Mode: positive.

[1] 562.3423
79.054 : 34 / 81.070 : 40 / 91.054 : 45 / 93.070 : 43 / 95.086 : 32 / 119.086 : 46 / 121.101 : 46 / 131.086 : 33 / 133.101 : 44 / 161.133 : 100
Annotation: Formula candidates: C24H52NO13+ 0.11; C37H44N3O2+ 0.10. Small ions: 161.133 C12H17+, 133.101 C10H13+, 131.086 C10H11+, 121.101 C9H13+, 119.086 C9H11+, 95.086 C7H11+, 93.070 C7H9+, 91.054 C7H7+, 81.070 C6H9+, 79.054 C6H7+. Retention 679 s.

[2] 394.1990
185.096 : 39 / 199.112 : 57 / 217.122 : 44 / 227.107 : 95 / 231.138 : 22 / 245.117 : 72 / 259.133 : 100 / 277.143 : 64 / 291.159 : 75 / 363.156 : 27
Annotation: Reads as calcium adduct ion (CaC15H34N2O7+). (p = 0.56). Retention 600 s.

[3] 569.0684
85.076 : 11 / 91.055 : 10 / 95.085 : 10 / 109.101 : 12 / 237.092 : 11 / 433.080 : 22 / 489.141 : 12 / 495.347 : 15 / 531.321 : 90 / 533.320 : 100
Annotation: Best ion formula, uncertain: C29H31Br2O2+. This scan alone may not settle the call. Much of the strong signal is not assigned to this ion. Retention 678 s.

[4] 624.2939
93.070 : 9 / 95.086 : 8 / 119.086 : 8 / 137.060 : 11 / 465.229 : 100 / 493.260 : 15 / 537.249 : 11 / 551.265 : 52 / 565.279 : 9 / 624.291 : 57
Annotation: Formula candidates: C31H47NO10P+ 0.45. Small ions: 137.060 C8H9O2+, 119.086 C9H11+, 95.086 C7H11+, 93.070 C7H9+. Retention 662 s.

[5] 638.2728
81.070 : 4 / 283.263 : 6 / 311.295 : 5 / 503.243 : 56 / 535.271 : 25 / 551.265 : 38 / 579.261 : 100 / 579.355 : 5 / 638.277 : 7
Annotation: Formula candidates: C36H41NNaO8+ 0.14. Retention 695 s.

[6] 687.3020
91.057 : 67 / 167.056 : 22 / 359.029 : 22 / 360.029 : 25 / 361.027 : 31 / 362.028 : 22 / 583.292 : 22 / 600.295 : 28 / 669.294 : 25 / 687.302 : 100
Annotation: Ion C37H43N4O9+, likely [M+H]+ of C37H42N4O9; structure open. This scan alone may not settle the call. (p = 0.74). Retention 672 s.
Assigned peaks: m/z 600.295 C36H42NO7+ (loss of CHN3O2); m/z 669.294 C37H41N4O8+ (loss of H2O); m/z 687.302 precursor

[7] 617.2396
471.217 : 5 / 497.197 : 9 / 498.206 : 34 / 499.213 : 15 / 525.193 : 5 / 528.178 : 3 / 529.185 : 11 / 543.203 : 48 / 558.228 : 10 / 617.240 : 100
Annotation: Best ion formula, uncertain: C36H33N4O6+. (p = 0.68). Retention 686 s.
Assigned peaks: m/z 498.206 C34H28NO3+ (loss of C2H5N3O3); m/z 499.213 C32H27N4O2+ (loss of C4H6O4); m/z 525.193 C33H25N4O3+ (loss of C3H8O3); m/z 543.203 C33H27N4O4+ (loss of C3H6O2); m/z 617.240 precursor
Ranked candidates for C36H32N4O6 [M+H]+: C=CC1=C(C)C2=NC1=CC1=NC(=CC3=NC4=C(C5=NC(=C2)C(C)=C5C=CC(=O)OC)C(O)(C(=O)OC)C(=O)C4=C3C)C(CC)=C1C (in silico) (0.07); C=CC1=C(C)c2cc3[nH]c(cc4nc(c5c6[nH]c(cc1n2)c(CC)c6C(=O)C5(O)C(=O)OC)C(C=CC(=O)O)=C4C)c(C)c3C=C (in silico) (0.03); other (0.90)

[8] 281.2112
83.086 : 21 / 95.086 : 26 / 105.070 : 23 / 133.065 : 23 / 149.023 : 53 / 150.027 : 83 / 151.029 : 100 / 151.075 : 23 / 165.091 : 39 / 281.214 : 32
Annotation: Best ion formula, uncertain: C17H29O3+. (p = 0.75). Retention 636 s.
Assigned peaks: m/z 83.086 C6H11+ (loss of C11H18O3); m/z 95.086 C7H11+ (loss of C10H18O3); m/z 105.070 C8H9+ (loss of C9H20O3); m/z 133.065 C9H9O+ (loss of C8H20O2); m/z 151.075 C9H11O2+ (loss of C8H18O); m/z 165.091 C10H13O2+ (loss of C7H16O); m/z 281.214 precursor

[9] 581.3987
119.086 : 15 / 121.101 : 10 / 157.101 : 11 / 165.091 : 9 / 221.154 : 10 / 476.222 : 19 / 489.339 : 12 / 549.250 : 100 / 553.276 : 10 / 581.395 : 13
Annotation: Best ion formula, uncertain: C40H53O3+. The call may need more than this one scan. Retention 690 s.

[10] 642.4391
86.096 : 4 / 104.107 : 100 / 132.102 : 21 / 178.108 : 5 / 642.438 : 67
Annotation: Best ion formula, uncertain: C38H60NO7+. (p = 0.70). Retention 652 s.
Assigned peaks: m/z 86.096 C5H12N+; m/z 104.107 C5H14NO+; m/z 132.102 C6H14NO2+; m/z 178.108 C7H16NO4+; m/z 642.438 precursor
Ranked candidates for C38H59NO7 [M+H]+: CCC=CCC=CCC=CCC=CCC=CCC=CCC=CCC=CCCC(=O)OCC(O)COC(OCC[N+](C)(C)C)C(=O)[O-] (in silico) (0.14); other (0.86)

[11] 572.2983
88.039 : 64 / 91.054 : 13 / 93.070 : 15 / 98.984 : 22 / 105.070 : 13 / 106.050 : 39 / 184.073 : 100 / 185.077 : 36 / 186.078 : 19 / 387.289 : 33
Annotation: A weak lead: LPS 22:5, C28H46NO9P, [M+H]+. (p = 0.63). Retention 614 s.
Assigned peaks: m/z 88.039 C3H6NO2+; m/z 91.054 C7H7+; m/z 93.070 C7H9+; m/z 98.984 H4O4P+; m/z 105.070 C8H9+; m/z 106.050 C3H8NO3+; m/z 184.073 C5H15NO4P+; m/z 387.289 C25H39O3+ (loss of C3H8NO6P)

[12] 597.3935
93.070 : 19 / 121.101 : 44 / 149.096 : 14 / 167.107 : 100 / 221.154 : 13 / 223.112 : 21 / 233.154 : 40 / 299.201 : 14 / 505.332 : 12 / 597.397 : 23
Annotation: Best ion formula, uncertain: C40H53O4+. Likely class: Prenol lipids. (p = 0.77). Retention 627 s.
Assigned peaks: m/z 93.070 C7H9+; m/z 121.101 C9H13+; m/z 149.096 C10H13O+; m/z 167.107 C10H15O2+; m/z 221.154 C14H21O2+; m/z 223.112 C16H15O+; m/z 233.154 C15H21O2+; m/z 299.201 C20H27O2+; m/z 505.332 C33H45O4+ (loss of C7H8); m/z 597.397 precursor

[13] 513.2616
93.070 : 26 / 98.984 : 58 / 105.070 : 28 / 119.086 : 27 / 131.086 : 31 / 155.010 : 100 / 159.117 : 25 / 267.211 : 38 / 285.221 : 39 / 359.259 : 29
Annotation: Best ion formula, uncertain: C26H42O8P+. (p = 0.78). Retention 593 s.
Assigned peaks: m/z 93.070 C7H9+; m/z 98.984 H4O4P+; m/z 105.070 C8H9+; m/z 119.086 C9H11+; m/z 131.086 C10H11+; m/z 155.010 C3H8O5P+; m/z 159.117 C12H15+; m/z 267.211 C20H27+; m/z 285.221 C20H29O+; m/z 359.259 C23H35O3+ (loss of C3H7O5P)

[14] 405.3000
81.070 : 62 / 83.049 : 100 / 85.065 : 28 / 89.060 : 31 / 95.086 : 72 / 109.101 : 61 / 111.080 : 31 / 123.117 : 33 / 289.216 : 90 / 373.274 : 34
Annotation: Ion C25H41O4+, likely [M+H]+ of C25H40O4; structure open. (p = 0.71). Retention 700 s.
Assigned peaks: m/z 81.070 C6H9+; m/z 83.049 C5H7O+; m/z 85.065 C5H9O+; m/z 95.086 C7H11+; m/z 109.101 C8H13+; m/z 111.080 C7H11O+; m/z 123.117 C9H15+; m/z 289.216 C19H29O2+ (loss of C6H12O2); m/z 373.274 C24H37O3+ (loss of CH4O)

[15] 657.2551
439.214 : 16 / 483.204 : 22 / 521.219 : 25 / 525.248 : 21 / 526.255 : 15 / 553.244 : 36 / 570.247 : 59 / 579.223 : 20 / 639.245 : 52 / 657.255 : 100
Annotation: Formula candidates: C35H37N4O9+ 0.40. Losses from the precursor: H2O to 639.245. Retention 639 s.

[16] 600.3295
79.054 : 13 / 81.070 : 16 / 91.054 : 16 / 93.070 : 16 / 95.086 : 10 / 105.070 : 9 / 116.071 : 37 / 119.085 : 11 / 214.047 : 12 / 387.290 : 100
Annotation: [M+K]+ of C32H51NO7; a weak lead is LDGCC 22:6, CCC=CCC=CCC=CCC=CCC=CCC=CCCC(=O)OCC(O)COC(OCC[N+](C)(C)C)C(=O)[O-] or something close to it. This ion alone may not settle the call. (p = 0.60). Retention 613 s.
Assigned peaks: m/z 79.054 C6H7+; m/z 81.070 C6H9+; m/z 91.054 C7H7+; m/z 93.070 C7H9+; m/z 95.086 C7H11+; m/z 105.070 C8H9+; m/z 116.071 C5H10NO2+; m/z 119.085 C9H11+; m/z 214.047 C7H13KNO4+; m/z 387.290 C25H39O3+

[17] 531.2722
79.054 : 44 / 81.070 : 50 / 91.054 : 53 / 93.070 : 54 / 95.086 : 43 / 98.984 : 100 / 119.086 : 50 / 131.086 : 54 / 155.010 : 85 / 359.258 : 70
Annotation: A weak lead: LPG 20:5, C26H43O9P, [M+H]+. (p = 0.59). Retention 593 s.
Assigned peaks: m/z 79.054 C6H7+; m/z 81.070 C6H9+; m/z 91.054 C7H7+; m/z 93.070 C7H9+; m/z 95.086 C7H11+; m/z 98.984 H4O4P+; m/z 119.086 C9H11+; m/z 131.086 C10H11+; m/z 155.010 C3H8O5P+; m/z 359.258 C23H35O3+ (loss of C3H9O6P)

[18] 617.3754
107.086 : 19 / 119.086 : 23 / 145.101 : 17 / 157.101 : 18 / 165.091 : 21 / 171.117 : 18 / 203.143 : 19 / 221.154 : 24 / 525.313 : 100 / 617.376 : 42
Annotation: Formula candidates: C29H53N4O10+ 0.73; C39H54O4P+ 0.25. If right, neutral C29H52N4O10, [M+H]+. Under C29H53N4O10+: main product ions: 525.313 C22H45N4O10+, 221.154 C14H21O2+, 203.143 C14H19O+, 171.117 C13H15+, 165.091 C10H13O2+, 157.101 C12H13+, 145.101 C11H13+, 119.086 C9H11+, 107.086 C8H11+. Retention 641 s.

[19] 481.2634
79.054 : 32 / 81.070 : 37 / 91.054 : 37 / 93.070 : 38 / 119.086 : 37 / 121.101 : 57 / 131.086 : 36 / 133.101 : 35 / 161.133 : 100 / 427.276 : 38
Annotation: Formula candidates: C22H41O11+ 0.70; C20H42NaO11+ 0.10. If right, neutral C22H40O11, [M+H]+. Under C22H41O11+: main product ions: 161.133 C12H17+, 133.101 C10H13+, 131.086 C10H11+, 121.101 C9H13+, 119.086 C9H11+, 93.070 C7H9+, 91.054 C7H7+, 81.070 C6H9+, 79.054 C6H7+. Retention 678 s.

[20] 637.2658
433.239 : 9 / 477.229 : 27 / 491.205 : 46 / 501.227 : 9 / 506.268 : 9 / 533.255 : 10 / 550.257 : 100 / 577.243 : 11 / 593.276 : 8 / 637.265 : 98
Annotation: Best ion formula, uncertain: C36H37N4O7+. This ion alone may not settle the call. (p = 0.73). Retention 688 s.
Assigned peaks: m/z 433.239 C29H29N4+; m/z 593.276 C35H37N4O5+ (loss of CO2); m/z 637.265 precursor

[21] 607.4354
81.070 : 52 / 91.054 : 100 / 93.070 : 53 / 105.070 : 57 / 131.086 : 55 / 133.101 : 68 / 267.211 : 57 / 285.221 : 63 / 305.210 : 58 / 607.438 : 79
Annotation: Best ion formula, uncertain: C39H59O5+. Retention 691 s.
Assigned peaks: m/z 81.070 C6H9+; m/z 91.054 C7H7+; m/z 93.070 C7H9+; m/z 105.070 C8H9+; m/z 131.086 C10H11+; m/z 133.101 C10H13+; m/z 267.211 C20H27+; m/z 285.221 C20H29O+; m/z 305.210 C19H29O3+; m/z 607.438 precursor

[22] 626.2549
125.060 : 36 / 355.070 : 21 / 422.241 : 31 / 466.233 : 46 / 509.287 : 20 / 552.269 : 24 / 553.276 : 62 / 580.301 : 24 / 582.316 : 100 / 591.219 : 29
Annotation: Reads as siloxane background ion. This scan alone may not settle the call. (p = 0.93). Retention 664 s.

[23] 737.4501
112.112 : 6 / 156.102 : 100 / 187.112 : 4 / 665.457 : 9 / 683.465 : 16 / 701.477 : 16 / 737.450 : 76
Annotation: Small ions: 156.102 C8H14NO2+, 112.112 C7H14N+. Retention 597 s.

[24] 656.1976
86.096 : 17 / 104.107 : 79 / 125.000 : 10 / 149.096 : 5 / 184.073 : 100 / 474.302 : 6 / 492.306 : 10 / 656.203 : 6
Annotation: Small ions: 104.107 C5H14NO+, 86.096 C5H12N+. Retention 610 s.

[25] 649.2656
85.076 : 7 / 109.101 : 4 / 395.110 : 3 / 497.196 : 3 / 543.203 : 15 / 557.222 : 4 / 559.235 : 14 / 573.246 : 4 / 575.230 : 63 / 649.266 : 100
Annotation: Best ion formula, uncertain: C37H37N4O7+. (p = 0.70). Retention 676 s.
Assigned peaks: m/z 85.076 C4H9N2+; m/z 109.101 C8H13+; m/z 497.196 C31H29O6+ (loss of C6H8N4O); m/z 543.203 C33H27N4O4+ (loss of C4H10O3); m/z 559.235 C34H31N4O4+ (loss of C3H6O3); m/z 575.230 C34H31N4O5+ (loss of C3H6O2); m/z 649.266 precursor

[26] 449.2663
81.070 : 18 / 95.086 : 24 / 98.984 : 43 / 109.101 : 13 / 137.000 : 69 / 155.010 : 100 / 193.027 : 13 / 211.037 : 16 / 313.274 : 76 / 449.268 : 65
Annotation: Best ion formula, uncertain: C22H42O7P+. This ion alone may not settle the call. (p = 0.73). Retention 634 s.
Assigned peaks: m/z 81.070 C6H9+; m/z 95.086 C7H11+; m/z 98.984 H4O4P+; m/z 109.101 C8H13+; m/z 137.000 C3H6O4P+; m/z 155.010 C3H8O5P+; m/z 193.027 C6H10O5P+; m/z 211.037 C6H12O6P+; m/z 313.274 C19H37O3+ (loss of C3H5O4P); m/z 449.268 precursor

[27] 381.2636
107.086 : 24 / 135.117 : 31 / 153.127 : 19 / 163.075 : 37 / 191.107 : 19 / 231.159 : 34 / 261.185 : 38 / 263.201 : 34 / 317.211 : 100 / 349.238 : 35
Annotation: Ion C22H37O5+, likely [M+H]+ of C22H36O5; structure open. (p = 0.89). Retention 662 s.
Assigned peaks: m/z 107.086 C8H11+; m/z 135.117 C10H15+; m/z 153.127 C10H17O+; m/z 163.075 C10H11O2+; m/z 191.107 C12H15O2+ (loss of C10H22O3); m/z 231.159 C12H23O4+ (loss of C10H14O); m/z 261.185 C17H25O2+ (loss of C5H12O3); m/z 263.201 C17H27O2+ (loss of C5H10O3); m/z 317.211 C20H29O3+ (loss of C2H8O2); m/z 349.238 C21H33O4+ (loss of CH4O)

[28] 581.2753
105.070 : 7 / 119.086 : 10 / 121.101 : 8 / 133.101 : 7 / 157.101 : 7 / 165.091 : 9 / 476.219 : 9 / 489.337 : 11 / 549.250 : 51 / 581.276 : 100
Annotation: Ion C34H37N4O5+, likely [M+H]+ of C34H36N4O5; structure open. (p = 0.78). Retention 692 s.
Assigned peaks: m/z 105.070 C8H9+; m/z 119.086 C9H11+; m/z 121.101 C9H13+; m/z 133.101 C10H13+; m/z 157.101 C12H13+; m/z 165.091 C10H13O2+; m/z 476.219 C27H30N3O5+ (loss of C7H7N); m/z 549.250 C33H33N4O4+ (loss of CH4O); m/z 581.276 precursor
Ranked candidates for C34H36N4O5 [M+H]+: C=CC1=C(C)c2cc3nc(c4c5[nH]c(cc6[nH]c(cc1n2)C(C)C6CC)c(C)c5C(=O)OC4=O)C(CCC(=O)OC)C3C (0.27); other (0.73)

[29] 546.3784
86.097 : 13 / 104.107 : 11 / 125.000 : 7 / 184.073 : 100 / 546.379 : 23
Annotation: Formula candidates: C32H52NO6+ 0.87. Under C32H52NO6+: fragment formulas: 104.107 C5H14NO+, 86.097 C5H12N+. Retention 611 s.

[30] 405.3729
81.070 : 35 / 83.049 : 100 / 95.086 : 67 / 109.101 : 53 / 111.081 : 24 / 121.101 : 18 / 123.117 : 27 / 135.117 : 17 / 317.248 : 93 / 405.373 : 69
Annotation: Best ion formula, uncertain: C27H49O2+. (p = 0.83). Retention 702 s.
Assigned peaks: m/z 81.070 C6H9+; m/z 83.049 C5H7O+; m/z 95.086 C7H11+; m/z 109.101 C8H13+; m/z 111.081 C7H11O+; m/z 121.101 C9H13+; m/z 123.117 C9H15+; m/z 135.117 C10H15+; m/z 405.373 precursor

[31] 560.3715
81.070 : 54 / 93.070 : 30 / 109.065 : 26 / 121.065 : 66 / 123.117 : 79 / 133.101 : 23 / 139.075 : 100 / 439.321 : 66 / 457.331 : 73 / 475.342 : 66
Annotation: Formula candidates: C29H55NO7P+ 0.48. Small ions: 139.075 C8H11O2+, 133.101 C10H13+, 123.117 C9H15+, 121.065 C8H9O+, 109.065 C7H9O+, 93.070 C7H9+, 81.070 C6H9+. Retention 644 s.

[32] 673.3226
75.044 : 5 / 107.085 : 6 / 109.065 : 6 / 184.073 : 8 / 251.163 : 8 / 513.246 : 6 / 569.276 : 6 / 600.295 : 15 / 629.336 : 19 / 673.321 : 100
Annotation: Small ions: 109.065 C7H9O+, 107.085 C8H11+, 75.044 C3H7O2+. Retention 640 s.

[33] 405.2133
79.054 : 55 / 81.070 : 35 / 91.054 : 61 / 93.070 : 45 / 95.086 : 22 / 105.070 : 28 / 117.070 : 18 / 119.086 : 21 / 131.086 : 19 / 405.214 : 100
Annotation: Best ion formula, uncertain: C20H29N4O5+. The call may need more than this one scan. (p = 0.55). Retention 616 s.
Assigned peaks: m/z 79.054 C6H7+; m/z 81.070 C6H9+; m/z 91.054 C7H7+; m/z 93.070 C7H9+; m/z 95.086 C7H11+; m/z 105.070 C8H9+; m/z 117.070 C9H9+; m/z 119.086 C9H11+; m/z 131.086 C10H11+; m/z 405.214 precursor

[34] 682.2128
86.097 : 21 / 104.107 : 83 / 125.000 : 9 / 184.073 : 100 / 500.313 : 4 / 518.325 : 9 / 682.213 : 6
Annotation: Small ions: 104.107 C5H14NO+, 86.097 C5H12N+. Retention 619 s.

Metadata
Source given for the study: environmental samples
Instrument: Q Exactive
Study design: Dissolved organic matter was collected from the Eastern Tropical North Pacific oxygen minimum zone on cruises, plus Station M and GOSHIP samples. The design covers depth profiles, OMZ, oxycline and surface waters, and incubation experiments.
Run details: material: dissolved organic matter from seawater (PPL extract); extract: solid phase extraction (PPL), methanol; method: C18 reverse phase, Q Exactive, positive ESI
Project: Lab ETNP 2017 and 2018
Tags: DOM, marine metabolomes
